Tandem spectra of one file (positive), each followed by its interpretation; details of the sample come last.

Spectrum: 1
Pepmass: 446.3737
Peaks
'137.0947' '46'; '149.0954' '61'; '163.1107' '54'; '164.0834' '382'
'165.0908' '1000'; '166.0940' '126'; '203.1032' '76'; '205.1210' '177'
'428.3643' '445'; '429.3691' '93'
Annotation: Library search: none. Ranked ion formulas (unconfirmed): C25H53NO3P+ (score 0.17, explains 61%). Small ions: 165.0908 C10H13O2+, 149.0954 C10H13O+. tR 6.6 min.

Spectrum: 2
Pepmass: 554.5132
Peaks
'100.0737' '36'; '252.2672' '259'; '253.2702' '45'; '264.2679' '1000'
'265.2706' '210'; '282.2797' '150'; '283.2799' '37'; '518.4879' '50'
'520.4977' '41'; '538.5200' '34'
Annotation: Likely the lipid Cer 34:1;O3 (C34H67NO4, [M+H]+). A better scan would help confirm this. Estimated probability 0.71. tR 6.7 min.
Annotated peaks: 252.2672 C17H34N+; 264.2679 C18H34N+

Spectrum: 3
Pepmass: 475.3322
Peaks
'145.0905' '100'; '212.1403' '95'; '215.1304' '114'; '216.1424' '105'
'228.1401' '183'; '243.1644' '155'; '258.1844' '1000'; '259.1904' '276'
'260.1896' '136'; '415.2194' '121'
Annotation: Best ion formula, uncertain: C31H43N2O2+. A better scan would help confirm this. Estimated probability 0.61. tR 6.8 min.
Annotated peaks: 215.1304 C14H17NO+•; 258.1844 C17H24NO+

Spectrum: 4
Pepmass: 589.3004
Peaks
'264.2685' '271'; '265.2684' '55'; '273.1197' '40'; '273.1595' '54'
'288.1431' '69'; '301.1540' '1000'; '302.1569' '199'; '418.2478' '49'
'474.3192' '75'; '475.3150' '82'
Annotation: Best ion formula, uncertain: C33H41N4O6+. Estimated probability 0.54. tR 6.8 min.
Annotated peaks: 273.1595 C16H21N2O2+; 288.1431 C13H22NO6+; 301.1540 C17H21N2O3+; 418.2478 C26H32N3O2+
Chance of each structure for C33H40N4O6 [M+H]+: 0.30 CCC1=C(C)C(=Cc2[nH]c(Cc3[nH]c(C=C4NC(=O)C(C)=C4CC)c(C)c3CCC(=O)O)c(CCC(=O)O)c2C)NC1=O; 0.07 CC=c1c(C)c(O)[nH]c1=Cc1[nH]c(Cc2[nH]c(C=c3[nH]c(O)c(C)c3=CC)c(CCC(=O)O)c2C)c(C)c1CCC(=O)O; 0.05 CCC1=C(C)C(=O)N=C1Cc1[nH]c(Cc2[nH]c(CC3=NC(=O)C(C)=C3CC)c(C)c2CCC(=O)O)c(CCC(=O)O)c1C; 0.05 CCC1=C(C)C(=Cc2[nH]c(Cc3[nH]c(C=C4NC(=O)C(CC)=C4C)c(C)c3CCC(=O)O)c(CCC(=O)O)c2C)NC1=O; 0.53 other

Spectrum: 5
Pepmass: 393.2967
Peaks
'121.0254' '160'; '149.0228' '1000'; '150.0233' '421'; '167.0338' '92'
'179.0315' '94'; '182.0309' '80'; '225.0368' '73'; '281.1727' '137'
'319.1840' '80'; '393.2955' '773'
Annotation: Composition C22H42NaO4+; not identified further. A better scan would help confirm this. tR 6.8 min.

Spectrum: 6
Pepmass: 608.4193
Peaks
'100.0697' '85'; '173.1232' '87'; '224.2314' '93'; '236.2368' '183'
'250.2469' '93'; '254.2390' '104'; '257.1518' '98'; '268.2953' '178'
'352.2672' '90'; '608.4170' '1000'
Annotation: Best ion formula, uncertain: C36H60NNaO3P+. Another ion of the same compound would help confirm this. tR 6.9 min.

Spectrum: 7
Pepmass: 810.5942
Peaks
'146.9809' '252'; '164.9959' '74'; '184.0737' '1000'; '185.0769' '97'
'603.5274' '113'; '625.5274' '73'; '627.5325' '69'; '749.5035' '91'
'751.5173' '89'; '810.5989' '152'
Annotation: Composition C46H85NO8P+; not identified further. A better scan would help confirm this. tR 6.9 min.

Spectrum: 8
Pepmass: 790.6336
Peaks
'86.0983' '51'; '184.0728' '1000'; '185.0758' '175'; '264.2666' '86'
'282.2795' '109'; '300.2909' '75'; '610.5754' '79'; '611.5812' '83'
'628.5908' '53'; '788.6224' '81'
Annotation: Best ion formula, uncertain: C44H89NO8P+. Likely class: Glycerophospholipids. Estimated probability 0.84. tR 6.9 min.
Annotated peaks: 184.0728 C5H15NO4P+; 264.2666 C18H34N+; 610.5754 C38H76NO4+

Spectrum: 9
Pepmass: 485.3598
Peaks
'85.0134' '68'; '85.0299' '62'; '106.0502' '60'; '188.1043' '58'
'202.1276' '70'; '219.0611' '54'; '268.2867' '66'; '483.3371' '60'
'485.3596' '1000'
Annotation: Best ion formula, uncertain: C29H50NaO4+. Another ion of the same compound would help confirm this. tR 7.0 min.

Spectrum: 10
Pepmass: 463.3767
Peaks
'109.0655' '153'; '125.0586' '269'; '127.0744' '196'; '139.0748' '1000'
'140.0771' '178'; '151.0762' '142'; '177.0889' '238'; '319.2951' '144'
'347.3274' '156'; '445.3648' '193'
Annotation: Best ion formula, uncertain: C29H51O4+. Estimated probability 0.80. tR 7.0 min.
Annotated peaks: 125.0586 C7H9O2+; 127.0744 C7H11O2+; 139.0748 C8H11O2+; 445.3648 C29H49O3+ (H2O lost)
Chance of each structure for C29H50O4 [M+H]+: 0.23 Alpha-Tocospiro A, CC(=O)C1(O)C(C)=C(C)C(=O)C12CCC(C)(CCCC(C)CCCC(C)CCCC(C)C)O2; 0.08 (3beta,22R,23R,24S)-3,22,23-Trihydroxystigmastan-6-one, CCC(C(C)C)C(O)C(O)C(C)C1CCC2C3CC(=O)C4CC(O)CCC4(C)C3CCC12C; 0.04 2-(2-phenoxyethoxy)henicosanoic acid, CCCCCCCCCCCCCCCCCCCC(OCCOc1ccccc1)C(=O)O; 0.65 other

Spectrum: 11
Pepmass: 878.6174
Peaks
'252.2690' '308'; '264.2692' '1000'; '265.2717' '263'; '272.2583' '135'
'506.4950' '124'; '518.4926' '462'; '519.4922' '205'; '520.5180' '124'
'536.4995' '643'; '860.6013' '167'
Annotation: Best ion formula, uncertain: C46H88NO14+. A better scan would help confirm this. tR 7.1 min.

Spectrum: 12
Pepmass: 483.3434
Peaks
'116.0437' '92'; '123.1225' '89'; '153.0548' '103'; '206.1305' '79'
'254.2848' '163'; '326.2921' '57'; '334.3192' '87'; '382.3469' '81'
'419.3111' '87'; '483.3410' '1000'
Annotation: Best ion formula, uncertain: C29H48NaO4+. Another ion of the same compound would help confirm this. tR 7.1 min.

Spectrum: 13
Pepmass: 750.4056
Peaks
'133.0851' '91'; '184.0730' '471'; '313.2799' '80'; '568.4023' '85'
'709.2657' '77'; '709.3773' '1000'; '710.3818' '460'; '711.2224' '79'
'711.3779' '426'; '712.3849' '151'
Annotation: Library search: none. Formula: undetermined. tR 7.1 min.

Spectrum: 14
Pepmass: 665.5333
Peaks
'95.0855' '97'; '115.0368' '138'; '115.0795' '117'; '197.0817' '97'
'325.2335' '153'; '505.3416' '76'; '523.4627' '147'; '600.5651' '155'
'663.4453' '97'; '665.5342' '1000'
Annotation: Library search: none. Formula: undetermined. Small ions: 95.0855 C7H11+. tR 7.2 min.

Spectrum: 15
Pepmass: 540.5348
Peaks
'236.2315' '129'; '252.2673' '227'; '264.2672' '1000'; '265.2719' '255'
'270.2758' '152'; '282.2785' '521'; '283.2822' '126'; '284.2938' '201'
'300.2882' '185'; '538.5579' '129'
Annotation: Best ion formula, uncertain: C34H70NO3+. Estimated probability 0.78. tR 7.2 min.
Annotated peaks: 252.2673 C17H34N+; 264.2672 C18H34N+; 282.2785 C18H36NO+; 284.2938 C18H38NO+; 300.2882 C18H38NO2+

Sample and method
Species: Mus musculus
Acquired on: impact
Study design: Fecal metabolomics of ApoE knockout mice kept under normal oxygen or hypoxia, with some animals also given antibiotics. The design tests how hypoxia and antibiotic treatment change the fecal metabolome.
Genotype: ApoE knockout
Material: feces
Dataset: ApoE-Knockout Mice Hypoxia Antibiotics
Keywords: Fecal, Mouse, Hypoxia
